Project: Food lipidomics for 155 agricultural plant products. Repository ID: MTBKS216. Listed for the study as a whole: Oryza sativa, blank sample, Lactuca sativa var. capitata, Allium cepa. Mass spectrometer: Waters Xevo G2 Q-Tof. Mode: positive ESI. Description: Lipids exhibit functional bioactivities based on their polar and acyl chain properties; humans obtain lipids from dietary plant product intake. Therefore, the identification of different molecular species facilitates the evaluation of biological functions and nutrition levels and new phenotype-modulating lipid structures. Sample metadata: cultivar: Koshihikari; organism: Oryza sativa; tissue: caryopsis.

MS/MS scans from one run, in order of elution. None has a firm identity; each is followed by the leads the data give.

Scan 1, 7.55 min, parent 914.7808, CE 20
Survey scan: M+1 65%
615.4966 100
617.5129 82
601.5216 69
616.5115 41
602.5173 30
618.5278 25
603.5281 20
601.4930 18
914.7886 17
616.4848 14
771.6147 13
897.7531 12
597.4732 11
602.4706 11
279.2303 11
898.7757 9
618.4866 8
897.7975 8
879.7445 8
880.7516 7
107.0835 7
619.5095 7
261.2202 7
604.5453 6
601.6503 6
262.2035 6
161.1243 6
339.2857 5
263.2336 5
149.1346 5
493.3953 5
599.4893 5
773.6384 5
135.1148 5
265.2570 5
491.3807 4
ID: Mass differences fit NH3 to 897.7531. Ion formula probably C57H104NO7+.

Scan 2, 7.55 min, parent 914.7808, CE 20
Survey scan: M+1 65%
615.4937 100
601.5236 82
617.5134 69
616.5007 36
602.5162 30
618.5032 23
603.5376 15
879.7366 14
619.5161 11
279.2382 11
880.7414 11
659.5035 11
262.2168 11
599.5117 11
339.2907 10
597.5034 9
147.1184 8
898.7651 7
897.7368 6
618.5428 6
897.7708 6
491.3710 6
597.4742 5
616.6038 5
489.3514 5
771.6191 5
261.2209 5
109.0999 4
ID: Ion formula probably C57H104NO7+. Likely class: Glycerolipids.

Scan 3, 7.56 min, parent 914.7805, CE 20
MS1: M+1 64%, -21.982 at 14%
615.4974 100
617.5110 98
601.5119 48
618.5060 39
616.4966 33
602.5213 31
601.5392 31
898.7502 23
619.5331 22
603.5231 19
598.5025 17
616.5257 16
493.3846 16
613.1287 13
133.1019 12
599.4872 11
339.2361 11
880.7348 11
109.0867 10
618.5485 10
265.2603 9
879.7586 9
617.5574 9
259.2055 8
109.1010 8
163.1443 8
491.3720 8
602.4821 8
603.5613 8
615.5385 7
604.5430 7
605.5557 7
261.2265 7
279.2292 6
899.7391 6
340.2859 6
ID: Ion formula probably C57H104NO7+.
